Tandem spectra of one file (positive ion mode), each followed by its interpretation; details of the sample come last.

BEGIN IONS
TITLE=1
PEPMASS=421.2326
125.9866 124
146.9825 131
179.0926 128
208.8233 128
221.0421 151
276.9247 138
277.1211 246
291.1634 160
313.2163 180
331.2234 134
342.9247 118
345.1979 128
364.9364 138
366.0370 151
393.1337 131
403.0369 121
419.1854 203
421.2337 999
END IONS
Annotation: Best ion formula, uncertain: C18H39NaO7P+. This scan alone may not settle the call. Retention time: 8.7 min.

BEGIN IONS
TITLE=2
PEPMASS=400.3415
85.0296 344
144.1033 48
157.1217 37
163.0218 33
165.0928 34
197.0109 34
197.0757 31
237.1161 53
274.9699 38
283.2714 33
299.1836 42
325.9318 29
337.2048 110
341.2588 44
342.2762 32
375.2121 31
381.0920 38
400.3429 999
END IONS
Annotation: Best ion formula, uncertain: C23H46NO4+. Likely class: Fatty Acyls. Estimated probability 0.89. Retention time: 8.8 min.
Peak assignments: 85.0296: C4H5O2+; 144.1033: C7H14NO2+; 165.0928: C10H13O2+; 400.3429: C23H46NO4+ precursor

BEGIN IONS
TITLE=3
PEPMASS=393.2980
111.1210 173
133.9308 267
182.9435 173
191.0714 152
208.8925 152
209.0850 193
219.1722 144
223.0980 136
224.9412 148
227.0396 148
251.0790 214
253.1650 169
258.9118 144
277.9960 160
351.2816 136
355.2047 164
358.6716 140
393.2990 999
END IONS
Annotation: Composition C22H42NaO4+; not identified further. Another ion of the same compound would help confirm this. Some main peaks are unassigned, so the spectrum may be mixed. Retention time: 8.8 min.

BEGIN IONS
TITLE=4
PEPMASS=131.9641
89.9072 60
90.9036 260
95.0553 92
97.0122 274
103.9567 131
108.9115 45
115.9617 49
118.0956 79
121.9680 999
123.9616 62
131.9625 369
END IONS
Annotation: Reads as inorganic or metal-containing ion. Estimated probability 0.80. Retention time: 8.9 min.

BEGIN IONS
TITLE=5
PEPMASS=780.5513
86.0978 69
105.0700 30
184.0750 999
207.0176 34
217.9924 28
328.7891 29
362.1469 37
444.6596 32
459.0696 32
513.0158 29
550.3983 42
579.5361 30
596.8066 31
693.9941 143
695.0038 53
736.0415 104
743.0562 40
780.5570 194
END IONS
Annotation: Composition C42H80NNaO8P+; not identified further. Likely class: Glycerophospholipids. Another ion of the same compound would help confirm this. Estimated probability 0.98. Retention time: 8.9 min.
Peak assignments: 86.0978: C5H12N+; 780.5570: C42H80NNaO8P+ precursor

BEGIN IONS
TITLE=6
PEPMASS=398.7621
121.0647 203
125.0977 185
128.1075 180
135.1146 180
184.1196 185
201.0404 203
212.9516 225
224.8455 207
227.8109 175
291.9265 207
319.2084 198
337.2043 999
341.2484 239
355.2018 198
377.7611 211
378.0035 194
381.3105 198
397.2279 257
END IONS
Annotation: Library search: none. No formula scored well. Retention time: 9.0 min.

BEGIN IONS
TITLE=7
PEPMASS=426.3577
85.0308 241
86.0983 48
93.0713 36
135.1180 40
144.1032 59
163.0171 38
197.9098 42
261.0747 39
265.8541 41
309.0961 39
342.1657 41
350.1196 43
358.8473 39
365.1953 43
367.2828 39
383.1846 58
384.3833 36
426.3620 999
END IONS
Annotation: Best ion formula, uncertain: C25H48NO4+. Retention time: 9.1 min.

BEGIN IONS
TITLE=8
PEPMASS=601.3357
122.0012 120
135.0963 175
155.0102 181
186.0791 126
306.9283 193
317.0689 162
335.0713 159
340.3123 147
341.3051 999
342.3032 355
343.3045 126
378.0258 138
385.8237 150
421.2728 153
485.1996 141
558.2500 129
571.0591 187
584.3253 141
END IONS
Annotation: Best ion formula, uncertain: C27H54O12P+. This scan alone may not settle the call. Retention time: 9.1 min.

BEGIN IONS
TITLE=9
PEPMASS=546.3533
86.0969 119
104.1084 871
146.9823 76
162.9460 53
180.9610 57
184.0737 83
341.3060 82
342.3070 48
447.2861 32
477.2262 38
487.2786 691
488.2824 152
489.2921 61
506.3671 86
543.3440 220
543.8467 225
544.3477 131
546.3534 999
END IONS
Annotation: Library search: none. No formula scored well. Retention time: 9.1 min.

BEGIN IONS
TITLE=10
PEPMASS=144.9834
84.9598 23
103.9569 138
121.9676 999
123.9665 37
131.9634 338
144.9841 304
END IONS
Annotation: Best ion formula, uncertain: C5H2N2NaS+. This spectrum alone may not be enough to confirm it. Some main peaks are unassigned, so the spectrum may be mixed. Retention time: 9.2 min.

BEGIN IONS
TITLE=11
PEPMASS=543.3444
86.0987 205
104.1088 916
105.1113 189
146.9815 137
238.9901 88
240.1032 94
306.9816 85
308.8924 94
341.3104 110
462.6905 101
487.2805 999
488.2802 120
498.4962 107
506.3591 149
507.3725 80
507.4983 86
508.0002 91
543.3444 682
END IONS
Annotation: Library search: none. No formula scored well. Retention time: 9.2 min.

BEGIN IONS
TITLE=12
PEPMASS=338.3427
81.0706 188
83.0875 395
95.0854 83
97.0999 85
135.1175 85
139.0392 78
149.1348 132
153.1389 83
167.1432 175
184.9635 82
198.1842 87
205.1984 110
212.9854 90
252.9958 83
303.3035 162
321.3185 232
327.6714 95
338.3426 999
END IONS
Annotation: Best ion formula, uncertain: C22H44NO+. Retention time: 9.3 min.

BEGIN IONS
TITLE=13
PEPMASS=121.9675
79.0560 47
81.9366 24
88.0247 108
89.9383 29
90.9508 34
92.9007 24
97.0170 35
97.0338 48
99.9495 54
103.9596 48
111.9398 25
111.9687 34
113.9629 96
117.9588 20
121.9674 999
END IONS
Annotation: Reads as inorganic or metal-containing ion. This scan alone may not settle the call. Estimated probability 0.78. Retention time: 9.3 min.

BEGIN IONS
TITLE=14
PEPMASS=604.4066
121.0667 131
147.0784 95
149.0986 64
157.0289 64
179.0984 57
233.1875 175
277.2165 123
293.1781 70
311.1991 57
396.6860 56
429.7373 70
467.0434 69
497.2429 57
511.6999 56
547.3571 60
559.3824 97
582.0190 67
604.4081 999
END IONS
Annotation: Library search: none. No formula scored well. Retention time: 9.3 min.

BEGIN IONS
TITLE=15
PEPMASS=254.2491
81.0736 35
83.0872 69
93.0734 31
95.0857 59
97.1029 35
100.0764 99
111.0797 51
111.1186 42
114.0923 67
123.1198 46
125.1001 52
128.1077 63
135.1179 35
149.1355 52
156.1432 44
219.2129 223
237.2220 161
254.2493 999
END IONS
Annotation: A weak lead: FA 16:1 amide, C16H31NO, [M+H]+. Estimated probability 0.58. Retention time: 9.3 min.
Peak assignments: 95.0857: C7H11+; 97.1029: C7H13+; 100.0764: C5H10NO+; 111.1186: C8H15+; 114.0923: C6H12NO+; 128.1077: C7H14NO+; 135.1179: C10H15+; 219.2129: C16H27+ (loss of H2O + NH3); 254.2493: C16H32NO+ precursor

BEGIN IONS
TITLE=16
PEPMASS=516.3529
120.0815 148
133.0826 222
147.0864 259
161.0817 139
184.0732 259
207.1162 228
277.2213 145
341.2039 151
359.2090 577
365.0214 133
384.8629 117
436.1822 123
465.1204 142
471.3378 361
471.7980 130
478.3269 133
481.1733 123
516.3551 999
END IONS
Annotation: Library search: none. No formula scored well. Retention time: 9.4 min.

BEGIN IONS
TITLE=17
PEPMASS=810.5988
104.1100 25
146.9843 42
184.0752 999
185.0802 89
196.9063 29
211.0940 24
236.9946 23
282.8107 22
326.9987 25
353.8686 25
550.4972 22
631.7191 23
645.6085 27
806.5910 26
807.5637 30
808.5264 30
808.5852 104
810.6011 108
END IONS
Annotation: [M+H]+ of PC 38:4, C46H84NO8P. This scan alone may not settle the call. Estimated probability 0.91. Retention time: 9.4 min.
Peak assignments: 184.0752: C5H15NO4P+; 810.6011: C46H85NO8P+ precursor

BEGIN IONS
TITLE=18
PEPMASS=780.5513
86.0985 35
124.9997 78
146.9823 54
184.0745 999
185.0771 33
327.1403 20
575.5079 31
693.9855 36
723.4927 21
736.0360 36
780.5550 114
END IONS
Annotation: Ion C44H79NO8P+, likely [M+H]+ of C44H78NO8P; structure open. Likely class: Glycerophospholipids. This scan alone may not settle the call. Estimated probability 0.86. Retention time: 9.4 min.
Peak assignments: 184.0745: C5H15NO4P+; 780.5550: C44H79NO8P+ precursor

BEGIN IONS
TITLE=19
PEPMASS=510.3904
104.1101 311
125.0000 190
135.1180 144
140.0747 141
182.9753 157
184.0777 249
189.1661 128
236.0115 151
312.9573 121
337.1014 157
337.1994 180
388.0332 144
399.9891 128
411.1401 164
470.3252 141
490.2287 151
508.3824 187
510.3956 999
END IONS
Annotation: Best ion formula, uncertain: C26H57NO6P+. This scan alone may not settle the call. Some main peaks are unassigned, so the spectrum may be mixed. Retention time: 9.4 min.

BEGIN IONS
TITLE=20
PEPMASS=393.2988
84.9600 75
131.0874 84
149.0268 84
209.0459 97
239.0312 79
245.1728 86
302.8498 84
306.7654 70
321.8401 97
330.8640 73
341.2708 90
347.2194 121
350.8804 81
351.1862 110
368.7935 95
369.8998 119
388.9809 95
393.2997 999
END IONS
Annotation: Best ion formula, uncertain: C22H42NaO4+. Another ion of the same compound would help confirm this. Retention time: 9.5 min.

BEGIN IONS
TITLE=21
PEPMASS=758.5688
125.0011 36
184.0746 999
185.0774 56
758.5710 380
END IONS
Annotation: A weak lead: PC 34:2, C42H80NO8P, [M+H]+. Estimated probability 0.54. Retention time: 9.5 min.
Peak assignments: 184.0746: C5H15NO4P+; 758.5710: C42H81NO8P+ precursor

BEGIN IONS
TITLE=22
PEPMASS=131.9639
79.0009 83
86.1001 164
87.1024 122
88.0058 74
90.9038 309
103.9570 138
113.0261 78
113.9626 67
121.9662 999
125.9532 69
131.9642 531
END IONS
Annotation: Reads as inorganic or metal-containing ion. This scan alone may not settle the call. Estimated probability 0.78. Retention time: 9.6 min.

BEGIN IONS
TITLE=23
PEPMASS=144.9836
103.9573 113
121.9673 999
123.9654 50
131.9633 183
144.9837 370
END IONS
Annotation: Best ion formula, uncertain: C5H2N2NaS+. This spectrum alone may not be enough to confirm it. Some main peaks are unassigned, so the spectrum may be mixed. Retention time: 9.6 min.

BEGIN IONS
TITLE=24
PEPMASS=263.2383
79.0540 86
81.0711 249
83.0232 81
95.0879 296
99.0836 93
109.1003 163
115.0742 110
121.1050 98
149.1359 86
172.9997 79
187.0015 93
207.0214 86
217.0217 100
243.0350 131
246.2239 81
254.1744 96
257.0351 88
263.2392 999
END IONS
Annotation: Best ion formula, uncertain: C18H31O+. This scan alone may not settle the call. Retention time: 9.6 min.

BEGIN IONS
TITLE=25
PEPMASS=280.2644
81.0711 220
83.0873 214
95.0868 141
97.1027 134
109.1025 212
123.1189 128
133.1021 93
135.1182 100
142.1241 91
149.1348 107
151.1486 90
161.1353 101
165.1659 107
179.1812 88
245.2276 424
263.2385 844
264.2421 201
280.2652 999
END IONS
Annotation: A weak lead: FA 18:2 amide, C18H33NO, [M+H]+. This scan alone may not settle the call. Estimated probability 0.69. Retention time: 9.6 min.
Peak assignments: 81.0711: C6H9+; 95.0868: C7H11+; 97.1027: C7H13+; 109.1025: C8H13+; 133.1021: C10H13+; 135.1182: C10H15+; 142.1241: C8H16NO+; 151.1486: C11H19+; 165.1659: C12H21+; 179.1812: C13H23+; 245.2276: C18H29+ (loss of H2O + NH3); 263.2385: C18H31O+ (loss of NH3); 280.2652: C18H34NO+ precursor

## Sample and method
Sample origin: Mus musculus
MS platform: maXis 4G
Extract: methanol
Material: portal vein blood plasma
Dose: 10x dilution
Setting: specific-pathogen-free
Study: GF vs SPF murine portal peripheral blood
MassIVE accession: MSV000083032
